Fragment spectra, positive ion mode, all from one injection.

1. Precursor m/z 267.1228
strong (>30%): 175.112 [C12H15O+ loss of C2H4O4] 235.133
medium (5-30%): 99.044 [C5H7O2+ loss of C9H12O3] 119.086 [C9H11+ loss of C5H8O5] 123.044 [C7H7O2+ loss of C7H12O3] 133.101 [C10H13+ loss of C4H6O5] 137.096 [C9H13O+ loss of C5H6O4] 147.081 [C10H11O+ loss of C4H8O4] 147.117 [C11H15+ loss of C3H4O5] 149.096 [C10H13O+ loss of C4H6O4] 161.096 [C11H13O+ loss of C3H6O4] 161.132 [C12H17+ loss of C2H2O5] 165.091 [C10H13O2+ loss of C4H6O3] 183.102 [C10H15O3+ loss of C4H4O2] 189.091 [C12H13O2+ loss of C2H6O3] 189.127 [C13H17O+ loss of CH2O4] 193.122 [C12H17O2+ loss of C2H2O3] 207.102 [C12H15O3+ loss of C2H4O2] 207.138 235.099 249.148 253.143
Result: Composition C14H19O5+; not identified further. Elutes at 8.5 min.

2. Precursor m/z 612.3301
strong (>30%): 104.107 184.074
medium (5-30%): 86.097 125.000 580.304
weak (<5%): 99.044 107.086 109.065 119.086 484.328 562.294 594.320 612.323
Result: Mass differences fit CH4O to 580.304. Tentative formulas, best first: C31H51NO9P+ (score 0.85, explains 100%). The first would be C31H50NO9P as [M+H]+. Under C31H51NO9P+: peaks explained: 580.304 C30H47NO8P+, 562.294 C30H45NO7P+, 184.074 C5H15NO4P+, 125.000 C2H6O4P+, 104.107 C5H14NO+, 86.097 C5H12N+. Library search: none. Elutes at 8.3 min.

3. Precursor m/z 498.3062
strong (>30%): 104.107 176.092 [C7H14NO4+]
medium (5-30%): 81.070 [C6H9+] 86.060 93.070 [C7H9+] 95.049 [C6H7O+] 95.086 [C7H11+] 98.060 105.070 [C8H9+] 107.086 [C8H11+] 109.065 [C7H9O+] 109.101 [C8H13+] 110.060 119.086 [C9H11+] 121.101 [C9H13+] 123.081 [C8H11O+] 135.117 [C10H15+] 158.081 [C7H12NO3+] 159.117 [C12H15+] 163.148 [C12H19+] 171.117 [C13H15+] 431.212
Result: Ion formula probably C26H44NO8+. Elutes at 8.1 min.

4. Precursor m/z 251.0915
strong (>30%): 107.086 [C8H11+ loss of C5H4O5] 119.086 [C9H11+ loss of C4H4O5] 121.101 [C9H13+ loss of C4H2O5] 131.086 [C10H11+ loss of C3H4O5] 133.101 [C10H13+ loss of C3H2O5] 135.081 [C9H11O+ loss of C4H4O4] 145.101 [C11H13+ loss of C2H2O5] 149.060 [C9H9O2+ loss of C4H6O3] 149.096 [C10H13O+ loss of C3H2O4] 159.117 173.132 177.091 [C11H13O2+ loss of C2H2O3] 181.086 [C10H13O3+ loss of C3H2O2] 187.149 191.106 191.143 205.122 205.159 209.081 [C11H13O4+ loss of C2H2O] 219.138 233.117 233.154
Result: Ion formula probably C13H15O5+. Elutes at 8.3 min.

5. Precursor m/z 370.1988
strong (>30%): 275.128 [C16H19O4+ loss of C4H10NNa] 277.143 [C16H21O4+ loss of C4H8NNa] 289.144 [C17H21O4+ loss of C3H8NNa] 289.180 [C18H25O3+ loss of C2H4NNaO] 293.139 303.160 [C18H23O4+ loss of C2H6NNa] 307.155 317.175 [C19H25O4+ loss of CH4NNa] 321.134 335.149 335.186 353.160 353.197 [C20H28NNaO3+•] 370.199 [C20H29NNaO4+ precursor]
medium (5-30%): 107.086 [C8H11+] 229.122 [C15H17O2+ loss of C5H12NNaO2] 233.117 [C14H17O3+ loss of C6H12NNaO] 247.133 [C15H19O3+ loss of C5H10NNaO] 261.149 [C16H21O3+ loss of C4H8NNaO] 303.123 317.139 321.170
Result: Ion formula probably C20H29NNaO4+. Elutes at 7.1 min.

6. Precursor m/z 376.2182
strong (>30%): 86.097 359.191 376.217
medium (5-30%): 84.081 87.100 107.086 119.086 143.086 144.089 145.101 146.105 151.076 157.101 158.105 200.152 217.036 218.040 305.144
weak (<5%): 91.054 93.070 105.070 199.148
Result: Fragments with one fitting formula: 157.101 C12H13+, 151.076 C9H11O2+, 145.101 C11H13+, 143.086 C11H11+, 119.086 C9H11+, 107.086 C8H11+, 105.070 C8H9+, 93.070 C7H9+, 91.054 C7H7+, 86.097 C5H12N+, 84.081 C5H10N+. Commonly read as 86.097 (leucine or isoleucine immonium), 84.081 (lysine or pipecolate immonium), though other structures fit. No confident formula. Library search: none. Elutes at 7.3 min.

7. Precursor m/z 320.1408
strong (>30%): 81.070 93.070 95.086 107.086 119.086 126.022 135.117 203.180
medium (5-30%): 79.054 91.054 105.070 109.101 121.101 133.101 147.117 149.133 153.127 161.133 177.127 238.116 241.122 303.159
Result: Fragments with one fitting formula: 161.133 C12H17+, 153.127 C10H17O+, 149.133 C11H17+, 147.117 C11H15+, 135.117 C10H15+, 133.101 C10H13+, 121.101 C9H13+, 119.086 C9H11+, 109.101 C8H13+, 107.086 C8H11+, 105.070 C8H9+, 95.086 C7H11+, 93.070 C7H9+, 91.054 C7H7+, 81.070 C6H9+, 79.054 C6H7+. Commonly read as 91.054 (benzyl or tropylium), though other structures fit. No confident formula. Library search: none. Elutes at 6.5 min.

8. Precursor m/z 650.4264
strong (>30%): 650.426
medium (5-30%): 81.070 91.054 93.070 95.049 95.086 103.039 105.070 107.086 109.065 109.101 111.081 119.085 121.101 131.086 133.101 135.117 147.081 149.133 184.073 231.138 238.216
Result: Tentative formulas, best first: C36H60NO9+ (score 0.80, explains 100%). Under C36H60NO9+: peaks explained: 238.216 C15H28NO+, 231.138 C15H19O2+, 149.133 C11H17+, 147.081 C10H11O+, 135.117 C10H15+, 133.101 C10H13+, 131.086 C10H11+, 121.101 C9H13+, 119.085 C9H11+, 111.081 C7H11O+, 109.101 C8H13+, 109.065 C7H9O+, 107.086 C8H11+, 105.070 C8H9+, 103.039 C4H7O3+, 95.086 C7H11+, 95.049 C6H7O+, 93.070 C7H9+, 91.054 C7H7+, 81.070 C6H9+. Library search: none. Elutes at 8.1 min.

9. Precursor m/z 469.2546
strong (>30%): 159.077 [C6H11N2O3+] 209.117 [C12H17O3+] 237.112 [C13H17O4+]
medium (5-30%): 181.050 [C9H9O4+] 191.107 [C12H15O2+] 219.102 [C13H15O3+] 293.175 [C17H25O4+ loss of C6H12N2O4]
weak (<5%): 111.044 139.075 141.066 149.096 153.055 [C8H9O3+] 163.039 163.111 181.122 195.102 265.180 395.183 451.245 [C23H35N2O7+ loss of H2O] 469.258 [C23H37N2O8+ precursor]
Result: Ion formula probably C23H37N2O8+. Another ion of the same compound would help confirm this. Elutes at 8.6 min.

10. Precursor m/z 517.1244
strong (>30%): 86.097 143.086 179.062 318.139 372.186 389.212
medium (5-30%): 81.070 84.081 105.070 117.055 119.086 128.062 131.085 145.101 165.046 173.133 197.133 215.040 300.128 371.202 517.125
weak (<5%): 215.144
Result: Fragments with one fitting formula: 173.133 C13H17+, 145.101 C11H13+, 143.086 C11H11+, 131.085 C10H11+, 119.086 C9H11+, 117.055 C5H9O3+, 105.070 C8H9+, 86.097 C5H12N+, 84.081 C5H10N+, 81.070 C6H9+. Commonly read as 86.097 (leucine or isoleucine immonium), though other structures fit. No confident formula. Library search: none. Elutes at 6.5 min.

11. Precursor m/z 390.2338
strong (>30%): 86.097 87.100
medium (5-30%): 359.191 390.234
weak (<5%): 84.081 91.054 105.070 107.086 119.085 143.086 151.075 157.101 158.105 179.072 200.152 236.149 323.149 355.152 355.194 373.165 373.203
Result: Mass differences fit CH5N to 359.191. Fragments with one fitting formula: 86.097 C5H12N+. Commonly read as 86.097 (leucine or isoleucine immonium), though other structures fit. No confident formula. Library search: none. Elutes at 7.4 min.

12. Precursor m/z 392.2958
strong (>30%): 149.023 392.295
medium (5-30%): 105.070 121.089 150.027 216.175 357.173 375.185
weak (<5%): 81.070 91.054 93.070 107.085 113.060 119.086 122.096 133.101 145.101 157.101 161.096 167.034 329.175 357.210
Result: Fragments with one fitting formula: 157.101 C12H13+, 145.101 C11H13+, 133.101 C10H13+, 122.096 C8H12N+, 119.086 C9H11+, 113.060 C6H9O2+, 107.085 C8H11+, 105.070 C8H9+, 93.070 C7H9+, 91.054 C7H7+, 81.070 C6H9+. No confident formula. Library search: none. Elutes at 7.9 min.

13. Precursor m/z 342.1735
strong (>30%): 130.050 [C5H8NO3+] 157.068 [C8H13OS+ loss of C9H15NO3] 162.022 [C5H8NO3S+ loss of C12H20O] 213.131 [C12H21OS+ loss of C5H7NO3]
medium (5-30%): 84.045 [C4H6NO+] 88.039 [C3H6NO2+] 95.086 [C7H11+] 155.107 [C9H15O2+ loss of C8H13NO2S] 226.090 [C11H16NO2S+ loss of C6H12O2] 247.133 [C15H19O3+ loss of C2H9NOS] 261.149 [C16H21O3+ loss of CH7NOS] 265.144 [C15H21O4+ loss of C2H7NS] 268.100 [C13H18NO3S+ loss of C4H10O] 275.128 279.159 [C16H23O4+ loss of CH5NS] 286.111 [C13H20NO4S+ loss of C4H8] 293.138 307.154 307.190 325.164 342.173 [C17H28NO4S+ precursor]
weak (<5%): 289.180
Result: Ion formula probably C17H28NO4S+. Elutes at 7.8 min.

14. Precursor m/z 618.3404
strong (>30%): 104.107 [C5H14NO+] 184.074 [C5H15NO4P+]
medium (5-30%): 86.097 [C5H12N+] 125.000 [C2H6O4P+] 131.086 [C10H11+] 290.212 [C18H28NO2+] 542.286 600.330 [C30H51NO9P+ loss of H2O] 618.345 [C30H53NO10P+ precursor]
weak (<5%): 81.070 91.054 [C7H7+] 105.070 109.101 117.070 [C9H9+] 129.070 145.101 147.081 237.165 272.202 502.258 564.309 582.322
Result: C30H53NO10P+; most likely C30H52NO10P as [M+H]+. No structure assigned. Likely class: Glycerophospholipids. Elutes at 6.5 min.

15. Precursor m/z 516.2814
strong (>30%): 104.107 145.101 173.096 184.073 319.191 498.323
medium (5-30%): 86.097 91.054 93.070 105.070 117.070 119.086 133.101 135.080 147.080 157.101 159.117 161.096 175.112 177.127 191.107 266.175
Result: Fragments with one fitting formula: 159.117 C12H15+, 157.101 C12H13+, 145.101 C11H13+, 135.080 C9H11O+, 133.101 C10H13+, 119.086 C9H11+, 117.070 C9H9+, 105.070 C8H9+, 104.107 C5H14NO+, 93.070 C7H9+, 91.054 C7H7+, 86.097 C5H12N+. Commonly read as 104.107 (choline), though other structures fit. Tentative formulas, best first: C25H42NO10+ (score 0.24, explains 94%). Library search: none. Elutes at 7.3 min.

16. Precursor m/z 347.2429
strong (>30%): 81.070 [C6H9+] 83.049 [C5H7O+] 93.070 [C7H9+] 95.086 [C7H11+] 99.044 [C5H7O2+] 107.086 [C8H11+] 109.065 [C7H9O+] 119.086 [C9H11+] 121.101 [C9H13+] 133.101 [C10H13+] 157.101 [C12H13+ loss of C6H22O6] 161.096 [C11H13O+ loss of C7H22O5] 205.122 266.183 269.153 283.169 287.164 291.122 301.180 311.165 329.175 329.235
Result: Ion formula probably C18H35O6+. Elutes at 8.3 min.

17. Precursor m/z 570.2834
strong (>30%): 104.107 [C5H14NO+] 184.073 [C5H15NO4P+]
medium (5-30%): 86.097 [C5H12N+] 125.000 [C2H6O4P+] 552.271 570.284 [C28H45NO9P+ precursor]
weak (<5%): 83.049 93.070 95.049 95.086 107.086 109.065 111.081 119.086 121.065 121.101 123.080 133.102 135.081 149.096 159.117 163.075
Result: A weak lead: LPS 22:6, C28H44NO9P, [M+H]+. Elutes at 7.6 min.

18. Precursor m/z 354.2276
strong (>30%): 273.149 [C17H21O3+ loss of C2H11NO2] 291.159 [C17H23O4+ loss of C2H9NO] 319.154 337.165
medium (5-30%): 107.086 [C8H11+] 155.107 [C9H15O2+ loss of C10H17NO3] 159.117 [C12H15+ loss of C7H17NO5] 171.117 [C13H15+ loss of C6H17NO5] 217.123 231.138 241.195 [C18H25+ loss of CH7NO5] 245.154 [C16H21O2+ loss of C3H11NO3] 259.133 [C16H19O3+ loss of C3H13NO2] 273.185 [C18H25O2+ loss of CH7NO3] 277.144 [C16H21O4+ loss of C3H11NO] 287.128 301.144 301.180 [C19H25O3+ loss of 2 H2O + NH3] 305.138 319.190 [C19H27O4+ loss of H2O + NH3] 319.228 337.201 [C19H29O5+ loss of NH3]
Result: C19H32NO5+; most likely C19H28O5 as [M+NH4]+. No structure assigned. Elutes at 7.3 min.

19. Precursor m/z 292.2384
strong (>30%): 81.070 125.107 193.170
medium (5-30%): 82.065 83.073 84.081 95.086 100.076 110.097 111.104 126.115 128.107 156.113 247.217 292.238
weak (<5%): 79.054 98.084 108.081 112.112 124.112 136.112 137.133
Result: Tentative formulas, best first: C17H30N3O+ (score 0.66, explains 100%). The first would be C17H29N3O as [M+H]+. Under C17H30N3O+: fragment formulas: 247.217 C16H27N2+, 193.170 C12H21N2+, 156.113 C7H14N3O+, 137.133 C10H17+, 128.107 C7H14NO+, 125.107 C7H13N2+, 110.097 C7H12N+, 100.076 C5H10NO+, 95.086 C7H11+, 84.081 C5H10N+, 82.065 C5H8N+, 81.070 C6H9+. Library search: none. Elutes at 6.7 min.

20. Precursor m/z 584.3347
strong (>30%): 104.107 [C5H14NO+] 184.074 [C5H15NO4P+]
medium (5-30%): 86.097 [C5H12N+] 125.000 [C2H6O4P+] 548.314 [C30H47NO6P+ loss of 2 H2O] 566.325 [C30H49NO7P+ loss of H2O]
weak (<5%): 91.054 552.352
Result: A weak lead: LPC 22:6;O, C30H50NO8P, [M+H]+. Elutes at 8.8 min.

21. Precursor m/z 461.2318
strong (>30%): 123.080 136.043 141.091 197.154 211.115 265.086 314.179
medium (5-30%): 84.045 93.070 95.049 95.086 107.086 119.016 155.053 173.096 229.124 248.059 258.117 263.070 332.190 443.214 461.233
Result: Mass differences fit C5H7NO3 to 332.190. Fragments with one fitting formula: 173.096 C12H13O+, 141.091 C8H13O2+, 123.080 C8H11O+, 107.086 C8H11+, 95.086 C7H11+, 95.049 C6H7O+, 93.070 C7H9+, 84.045 C4H6NO+. Tentative formulas, best first: C21H37N2O7S+ (score 0.23, explains 94%). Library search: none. Elutes at 6.6 min.

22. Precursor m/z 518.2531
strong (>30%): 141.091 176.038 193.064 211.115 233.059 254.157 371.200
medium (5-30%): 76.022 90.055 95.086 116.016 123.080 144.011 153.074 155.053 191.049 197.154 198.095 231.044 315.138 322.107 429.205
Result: Tentative formulas, best first: C23H40N3O8S+ (score 0.69, explains 100%). The first would be C23H39N3O8S as [M+H]+. Under C23H40N3O8S+: fragments: 429.205 C20H33N2O6S+, 371.200 C18H31N2O4S+, 322.107 C11H20N3O6S+, 315.138 C14H23N2O4S+, 254.157 C14H24NOS+, 211.115 C12H19OS+, 198.095 C10H16NOS+, 197.154 C12H21O2+, 176.038 C6H10NO3S+, 155.053 C8H11OS+, 153.074 C9H13S+, 144.011 C5H6NO2S+, 141.091 C8H13O2+, 123.080 C8H11O+, 116.016 C4H6NOS+, 95.086 C7H11+, 90.055 C3H8NO2+, 76.022 C2H6NS+. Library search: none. Elutes at 6.2 min.

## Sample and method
Source given for the study: Ocean Environmental Samples
Mass spectrometer: Q Exactive
Method: Q Exactive LC-MS
Project: 220420 PlumesBlooms EnvMetabOrbi
Tags: Ocean
